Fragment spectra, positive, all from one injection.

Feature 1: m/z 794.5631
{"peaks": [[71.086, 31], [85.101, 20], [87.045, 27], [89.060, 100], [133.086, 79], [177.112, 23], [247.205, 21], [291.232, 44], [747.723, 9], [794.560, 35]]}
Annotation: Fragments with one fitting formula: 89.060 C4H9O2+, 87.045 C4H7O2+, 85.101 C6H13+, 71.086 C5H11+. No confident formula. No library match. RT 508 s.

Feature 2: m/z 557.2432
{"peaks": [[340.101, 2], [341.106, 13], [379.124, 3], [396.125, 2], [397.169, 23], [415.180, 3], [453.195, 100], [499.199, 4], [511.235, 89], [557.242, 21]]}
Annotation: Formula candidates: C28H37N4O6S+ (88% of fragment height). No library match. RT 508 s.

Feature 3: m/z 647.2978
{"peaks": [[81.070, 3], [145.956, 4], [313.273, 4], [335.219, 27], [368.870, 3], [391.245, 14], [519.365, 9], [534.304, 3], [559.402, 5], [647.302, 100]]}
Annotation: Composition C39H44NaO7+; not identified further. This ion alone may not settle the call. RT 500 s.

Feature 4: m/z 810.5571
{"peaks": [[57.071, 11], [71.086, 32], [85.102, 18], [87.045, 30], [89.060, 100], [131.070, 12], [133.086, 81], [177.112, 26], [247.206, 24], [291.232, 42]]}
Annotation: Assigned ions: 291.232 C19H31O2+, 177.112 C8H17O4+, 133.086 C6H13O3+, 89.060 C4H9O2+, 87.045 C4H7O2+, 71.086 C5H11+. Tentatively CCCCCCCCCc1ccc(OCCOCCOCCOCCOCCOCCOCCOCCOCCOCCOCCOCCOCCO)cc1 or a related isomer (C41H76O14, [M+NH4]+). RT 506 s.
Candidates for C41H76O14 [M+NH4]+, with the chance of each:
0.23 CCCCCCCCCc1ccc(OCCOCCOCCOCCOCCOCCOCCOCCOCCOCCOCCOCCOCCO)cc1
0.05 CCCCCCC(C)(C)c1ccc(OCCOCCOCCOCCOCCOCCOCCOCCOCCOCCOCCOCCOCCO)cc1
0.05 CCC(C)CCC(CC)c1ccc(OCCOCCOCCOCCOCCOCCOCCOCCOCCOCCOCCOCCOCCO)cc1
0.03 CCCCCC(C)(CC)c1ccc(OCCOCCOCCOCCOCCOCCOCCOCCOCCOCCOCCOCCOCCO)cc1
0.64 not listed

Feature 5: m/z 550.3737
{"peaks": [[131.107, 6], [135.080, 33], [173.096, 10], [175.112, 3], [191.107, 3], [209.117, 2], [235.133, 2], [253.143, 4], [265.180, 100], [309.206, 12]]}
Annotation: Assigned ions: 309.206 C18H29O4+, 265.180 C16H25O3+, 135.080 C9H11O+. Tentatively CCCCOCCOCC(O)COc1ccc(C(C)(C)c2ccc(OCC(O)COCCCC)cc2)cc1 (C31H48O7, [M+NH4]+). Class: Benzene and substituted derivatives. RT 503 s.
Candidates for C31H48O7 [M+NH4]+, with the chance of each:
0.65 CCCCOCCOCC(O)COc1ccc(C(C)(C)c2ccc(OCC(O)COCCCC)cc2)cc1
0.03 CC(C)COCCOCC(O)COc1ccc(C(C)(C)c2ccc(OCC(O)COCC(C)C)cc2)cc1 (in silico)
0.32 not listed

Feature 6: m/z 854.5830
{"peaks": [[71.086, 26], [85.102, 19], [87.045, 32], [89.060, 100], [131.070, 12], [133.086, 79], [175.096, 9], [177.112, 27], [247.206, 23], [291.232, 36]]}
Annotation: Peaks explained: 291.232 C19H31O2+, 133.086 C6H13O3+, 89.060 C4H9O2+, 87.045 C4H7O2+. Tentatively CCCCCCCCCc1ccc(OCCOCCOCCOCCOCCOCCOCCOCCOCCOCCOCCOCCOCCOCCO)cc1 or a related isomer (C43H80O15, [M+NH4]+). Class: Phenol ethers. RT 505 s.
Candidates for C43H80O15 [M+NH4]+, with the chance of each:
0.33 CCCCCCCCCc1ccc(OCCOCCOCCOCCOCCOCCOCCOCCOCCOCCOCCOCCOCCOCCO)cc1
0.06 CCC(C)CCC(CC)c1ccc(OCCOCCOCCOCCOCCOCCOCCOCCOCCOCCOCCOCCOCCOCCO)cc1
0.04 CCCCCCC(C)(C)c1ccc(OCCOCCOCCOCCOCCOCCOCCOCCOCCOCCOCCOCCOCCOCCO)cc1
0.57 not listed

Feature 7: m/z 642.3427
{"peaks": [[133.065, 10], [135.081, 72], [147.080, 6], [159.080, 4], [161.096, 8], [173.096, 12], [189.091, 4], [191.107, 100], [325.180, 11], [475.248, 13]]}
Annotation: Fragment formulas: 475.248 C30H35O5+, 191.107 C12H15O2+, 173.096 C12H13O+, 135.081 C9H11O+. [M+NH4]+ of C39H44O7, probably CC(C)(c1ccc(OCC(O)COc2ccc(C(C)(C)c3ccc(OCC4CO4)cc3)cc2)cc1)c1ccc(OCC2CO2)cc1. Class: Benzene and substituted derivatives. RT 499 s.
Candidates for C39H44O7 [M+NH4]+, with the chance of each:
0.70 CC(C)(c1ccc(OCC(O)COc2ccc(C(C)(C)c3ccc(OCC4CO4)cc3)cc2)cc1)c1ccc(OCC2CO2)cc1
0.30 not listed

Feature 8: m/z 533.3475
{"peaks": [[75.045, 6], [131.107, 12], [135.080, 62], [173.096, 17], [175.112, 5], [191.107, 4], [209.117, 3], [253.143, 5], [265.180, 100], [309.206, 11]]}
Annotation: Fragment formulas: 265.180 C16H25O3+, 173.096 C12H13O+, 135.080 C9H11O+, 131.107 C7H15O2+. [M+H]+ of C31H48O7, probably CCCCOCCOCC(O)COc1ccc(C(C)(C)c2ccc(OCC(O)COCCCC)cc2)cc1. Class: Benzene and substituted derivatives. RT 503 s.
Candidates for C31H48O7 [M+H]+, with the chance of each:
0.74 CCCCOCCOCC(O)COc1ccc(C(C)(C)c2ccc(OCC(O)COCCCC)cc2)cc1
0.26 not listed

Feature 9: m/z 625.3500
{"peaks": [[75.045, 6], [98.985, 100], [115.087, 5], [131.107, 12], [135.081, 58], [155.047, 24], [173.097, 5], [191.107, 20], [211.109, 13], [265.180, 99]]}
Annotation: Peaks explained: 265.180 C16H25O3+, 211.109 C8H20O4P+, 191.107 C12H15O2+, 155.047 C4H12O4P+, 135.081 C9H11O+, 98.985 H4O4P+. Tentative composition C33H54O9P+. RT 504 s.

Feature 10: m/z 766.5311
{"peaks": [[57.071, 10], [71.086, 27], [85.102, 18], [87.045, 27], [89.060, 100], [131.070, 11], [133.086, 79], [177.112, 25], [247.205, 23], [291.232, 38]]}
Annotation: Main product ions: 133.086 C6H13O3+, 89.060 C4H9O2+. Tentatively CCCCCCCCCc1ccc(OCCOCCOCCOCCOCCOCCOCCOCCOCCOCCOCCOCCO)cc1 or a related isomer (C39H72O13, [M+NH4]+). RT 507 s.
Candidates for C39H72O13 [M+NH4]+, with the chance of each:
0.33 CCCCCCCCCc1ccc(OCCOCCOCCOCCOCCOCCOCCOCCOCCOCCOCCOCCO)cc1
0.04 CCCCCCC(C)(C)c1ccc(OCCOCCOCCOCCOCCOCCOCCOCCOCCOCCOCCOCCO)cc1
0.63 not listed

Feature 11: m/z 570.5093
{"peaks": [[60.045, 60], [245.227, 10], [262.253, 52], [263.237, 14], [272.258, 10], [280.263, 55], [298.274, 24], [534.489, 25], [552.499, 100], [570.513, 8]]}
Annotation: Precursor loses H2O to 552.499, 2 H2O to 534.489. Peaks explained: 552.499 C34H66NO4+, 60.045 C2H6NO+. Ion C34H68NO5+, likely [M+H]+ of C34H67NO5; structure open. RT 501 s.

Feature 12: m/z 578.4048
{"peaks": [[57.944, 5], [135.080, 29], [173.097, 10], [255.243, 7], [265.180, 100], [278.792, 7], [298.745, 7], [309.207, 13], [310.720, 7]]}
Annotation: Fragments: 309.207 C18H29O4+, 265.180 C16H25O3+, 135.080 C9H11O+. Ion C33H56NO7+, likely [M+NH4]+ of C33H52O7; structure open. Class: Benzene and substituted derivatives. RT 503 s.

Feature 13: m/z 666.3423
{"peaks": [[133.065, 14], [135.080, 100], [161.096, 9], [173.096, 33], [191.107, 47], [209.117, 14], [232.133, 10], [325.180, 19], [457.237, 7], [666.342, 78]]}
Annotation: Fragments: 325.180 C21H25O3+, 191.107 C12H15O2+, 173.096 C12H13O+, 135.080 C9H11O+. Tentative composition C41H48NO7+. RT 499 s.

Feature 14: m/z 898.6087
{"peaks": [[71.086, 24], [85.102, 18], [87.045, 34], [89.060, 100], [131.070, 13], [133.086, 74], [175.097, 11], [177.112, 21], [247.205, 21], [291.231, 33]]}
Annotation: Assigned ions: 133.086 C6H13O3+, 89.060 C4H9O2+. Tentatively CCCCCCCCCc1ccc(OCCOCCOCCOCCOCCOCCOCCOCCOCCOCCOCCOCCOCCOCCOCCO)cc1 or a related isomer (C45H84O16, [M+NH4]+). RT 504 s.
Candidates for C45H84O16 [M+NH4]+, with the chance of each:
0.39 CCCCCCCCCc1ccc(OCCOCCOCCOCCOCCOCCOCCOCCOCCOCCOCCOCCOCCOCCOCCO)cc1
0.04 CCC(C)CCC(CC)c1ccc(OCCOCCOCCOCCOCCOCCOCCOCCOCCOCCOCCOCCOCCOCCOCCO)cc1
0.57 not listed

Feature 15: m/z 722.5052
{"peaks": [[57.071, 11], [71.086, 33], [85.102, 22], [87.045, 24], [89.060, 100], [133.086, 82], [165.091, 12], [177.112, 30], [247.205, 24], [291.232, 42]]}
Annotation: Peaks explained: 133.086 C6H13O3+, 89.060 C4H9O2+. Tentatively CCCCCCCCCc1ccc(OCCOCCOCCOCCOCCOCCOCCOCCOCCOCCOCCO)cc1 or a related isomer (C37H68O12, [M+NH4]+). Class: Phenol ethers. RT 508 s.
Candidates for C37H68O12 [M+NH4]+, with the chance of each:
0.37 CCCCCCCCCc1ccc(OCCOCCOCCOCCOCCOCCOCCOCCOCCOCCOCCO)cc1
0.11 CCCCCCC(C)(C)c1ccc(OCCOCCOCCOCCOCCOCCOCCOCCOCCOCCOCCO)cc1
0.06 CCC(C)CCC(CC)c1ccc(OCCOCCOCCOCCOCCOCCOCCOCCOCCOCCOCCO)cc1
0.46 not listed

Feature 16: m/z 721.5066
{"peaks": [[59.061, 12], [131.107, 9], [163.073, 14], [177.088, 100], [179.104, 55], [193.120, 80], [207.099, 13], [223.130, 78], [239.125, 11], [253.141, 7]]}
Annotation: Tentative composition C44H70N2O4P+. This ion alone may not settle the call. RT 502 s.

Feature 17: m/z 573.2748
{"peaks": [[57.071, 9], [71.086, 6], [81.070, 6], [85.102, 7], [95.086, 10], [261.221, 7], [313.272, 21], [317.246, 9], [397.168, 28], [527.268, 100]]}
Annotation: Precursor loses CH2O2 to 527.268. Fragments with one fitting formula: 95.086 C7H11+, 85.102 C6H13+, 81.070 C6H9+, 71.086 C5H11+, 57.071 C4H9+. Formula candidates: C29H41N4O6S+ (86% of fragment height). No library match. RT 510 s.

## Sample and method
Sample origin: Silybum marianum
MS platform: Orbitrap Fusion
Sample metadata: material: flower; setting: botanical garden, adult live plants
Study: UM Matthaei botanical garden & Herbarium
